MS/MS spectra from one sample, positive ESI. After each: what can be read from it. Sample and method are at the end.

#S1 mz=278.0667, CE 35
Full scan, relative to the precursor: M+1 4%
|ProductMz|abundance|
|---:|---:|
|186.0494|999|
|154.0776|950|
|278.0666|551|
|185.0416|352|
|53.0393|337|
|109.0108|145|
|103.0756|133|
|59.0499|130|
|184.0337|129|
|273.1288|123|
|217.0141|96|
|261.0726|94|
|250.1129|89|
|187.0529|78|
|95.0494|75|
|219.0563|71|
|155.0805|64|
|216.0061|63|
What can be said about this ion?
By mass alone: 59.0499 C3H7O+, 53.0393 C4H5+. tR 257 s.

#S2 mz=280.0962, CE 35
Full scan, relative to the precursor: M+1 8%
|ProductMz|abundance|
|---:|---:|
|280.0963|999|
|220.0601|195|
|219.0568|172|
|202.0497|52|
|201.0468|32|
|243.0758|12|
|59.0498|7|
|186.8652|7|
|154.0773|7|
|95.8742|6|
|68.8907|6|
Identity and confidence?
Likely calcium adduct ion: CaC11H18N3O3+. Confidence 0.67. tR 257 s.

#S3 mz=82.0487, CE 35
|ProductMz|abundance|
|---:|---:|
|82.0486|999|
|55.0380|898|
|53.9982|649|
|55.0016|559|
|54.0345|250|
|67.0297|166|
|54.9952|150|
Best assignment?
Mass differences fit HCN to 55.0380. The spectrum may be mixed. tR 258 s.

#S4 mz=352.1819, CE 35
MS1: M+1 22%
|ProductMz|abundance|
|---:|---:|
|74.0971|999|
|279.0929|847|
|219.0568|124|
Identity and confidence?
Tentative formulas, best first: C21H23FN3O+ (96% of fragment height). By mass alone: 74.0971 C4H12N+. tR 259 s.

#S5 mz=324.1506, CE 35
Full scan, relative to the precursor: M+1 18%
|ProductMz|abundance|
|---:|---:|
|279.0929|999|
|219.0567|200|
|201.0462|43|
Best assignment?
Best ion formula, uncertain: C20H23NOP+. Confidence 0.59. tR 260 s.
Assigned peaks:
  m/z 201.0462 C12H10OP+
  m/z 279.0929 C18H16OP+

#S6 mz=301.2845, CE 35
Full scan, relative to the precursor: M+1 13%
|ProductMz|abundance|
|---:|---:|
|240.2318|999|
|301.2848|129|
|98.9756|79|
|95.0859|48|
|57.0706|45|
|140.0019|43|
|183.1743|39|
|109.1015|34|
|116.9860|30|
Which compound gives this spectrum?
Likely lauramidopropyl dimethylamine oxide, CCCCCCCCCCCC(=O)NCCC[N+](C)(C)[O-] or a close isomer (C17H36N2O2, [M+H]+). Class: Fatty Acyls. Confidence 0.75. tR 260 s.
Assigned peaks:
  m/z 57.0706 C4H9+
  m/z 95.0859 C7H11+
  m/z 240.2318 C15H30NO+
  m/z 301.2848 C17H37N2O2+ (precursor)
Possible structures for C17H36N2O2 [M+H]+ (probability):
  lauramidopropyl dimethylamine oxide, CCCCCCCCCCCC(=O)NCCC[N+](C)(C)[O-]: 75%
  not listed: 25%

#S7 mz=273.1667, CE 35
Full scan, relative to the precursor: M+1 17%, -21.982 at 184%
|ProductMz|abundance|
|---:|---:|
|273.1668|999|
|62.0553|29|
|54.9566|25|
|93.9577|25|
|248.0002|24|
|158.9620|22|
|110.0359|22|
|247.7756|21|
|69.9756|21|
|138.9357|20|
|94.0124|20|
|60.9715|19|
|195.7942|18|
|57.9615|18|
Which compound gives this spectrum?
Composition C12H26NaO5+; not identified further. This ion alone may not settle the call. tR 260 s.

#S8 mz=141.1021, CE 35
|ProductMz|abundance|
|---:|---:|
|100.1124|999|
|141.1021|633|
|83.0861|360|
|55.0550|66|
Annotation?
Best ion formula, uncertain: C7H13N2O+. The spectrum may be mixed. tR 261 s.

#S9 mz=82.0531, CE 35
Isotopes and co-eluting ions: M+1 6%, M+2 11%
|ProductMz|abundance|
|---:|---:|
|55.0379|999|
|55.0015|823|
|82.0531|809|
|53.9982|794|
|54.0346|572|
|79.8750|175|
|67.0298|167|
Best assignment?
By mass alone: 67.0298 C3H3N2+, 54.0346 C3H4N+. tR 261 s.

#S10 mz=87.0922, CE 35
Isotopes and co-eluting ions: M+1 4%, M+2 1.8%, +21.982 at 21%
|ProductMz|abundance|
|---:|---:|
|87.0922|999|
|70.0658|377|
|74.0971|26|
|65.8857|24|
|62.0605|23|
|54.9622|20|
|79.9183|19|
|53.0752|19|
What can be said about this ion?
Tentative formulas, best first: C4H11N2+ (41% of fragment height). If right, neutral C4H10N2, [M+H]+. Mass differences fit NH3 to 70.0658. By mass alone: 70.0658 C4H8N+. Possible markers: 70.0658 (proline immonium). tR 262 s.

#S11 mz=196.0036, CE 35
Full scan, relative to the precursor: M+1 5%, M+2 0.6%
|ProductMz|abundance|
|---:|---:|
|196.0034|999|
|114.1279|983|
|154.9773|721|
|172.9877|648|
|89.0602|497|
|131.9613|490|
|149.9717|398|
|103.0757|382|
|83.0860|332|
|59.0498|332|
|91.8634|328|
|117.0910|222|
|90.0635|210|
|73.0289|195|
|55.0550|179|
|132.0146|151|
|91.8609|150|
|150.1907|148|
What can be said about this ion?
Reads as inorganic or metal-containing ion. A better scan would help confirm this. Confidence 0.78. tR 265 s.

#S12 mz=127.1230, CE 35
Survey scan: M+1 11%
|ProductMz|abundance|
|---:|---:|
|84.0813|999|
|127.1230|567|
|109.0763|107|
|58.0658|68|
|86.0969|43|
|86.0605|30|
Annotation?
Composition C7H15N2+; not identified further. A better scan would help confirm this. Confidence 0.98. tR 266 s.
Assigned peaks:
  m/z 58.0658 C3H8N+
  m/z 84.0813 C5H10N+
  m/z 86.0969 C5H12N+
  m/z 127.1230 C7H15N2+ (precursor)

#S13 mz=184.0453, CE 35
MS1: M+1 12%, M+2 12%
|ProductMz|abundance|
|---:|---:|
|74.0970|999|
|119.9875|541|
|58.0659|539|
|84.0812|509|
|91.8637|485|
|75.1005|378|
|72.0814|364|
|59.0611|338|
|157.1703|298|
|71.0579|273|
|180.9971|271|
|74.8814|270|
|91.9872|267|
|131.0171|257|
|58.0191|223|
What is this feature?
By mass alone: 58.0659 C3H8N+. tR 267 s.

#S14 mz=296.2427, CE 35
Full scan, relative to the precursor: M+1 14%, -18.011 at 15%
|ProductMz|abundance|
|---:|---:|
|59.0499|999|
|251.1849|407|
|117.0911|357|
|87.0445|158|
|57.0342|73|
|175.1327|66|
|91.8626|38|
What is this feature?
Best ion formula, uncertain: C14H34NO5+. Confidence 0.71. tR 267 s.
Assigned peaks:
  m/z 57.0342 C3H5O+
  m/z 59.0499 C3H7O+
  m/z 87.0445 C4H7O2+
  m/z 117.0911 C6H13O2+
  m/z 251.1849 C12H27O5+
Possible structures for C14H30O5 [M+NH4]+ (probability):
  CCOCC(C)OCC(C)OCC(C)OCC(C)O: 27%
  2-[2-[2-(2-ethoxypropoxy)propoxy]propoxy]propan-1-ol, CCOC(C)COC(C)COC(C)COC(C)CO: 8%
  CCOCCCOCCCOCCCOCCCO (in silico): 3%
  not listed: 62%

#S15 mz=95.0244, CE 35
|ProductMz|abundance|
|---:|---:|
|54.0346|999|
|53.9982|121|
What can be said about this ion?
Best ion formula, uncertain: C4H3N2O+. Possibly formed in the source. Some main peaks are unassigned, so the spectrum may be mixed. The spectrum may be mixed. tR 269 s.

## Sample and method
Instrument: Thermo Q Exactive Orbitrap
Run type: blank
Study: Metabolomic analysis of Axon Regeneration in Xenopus laevis Retina
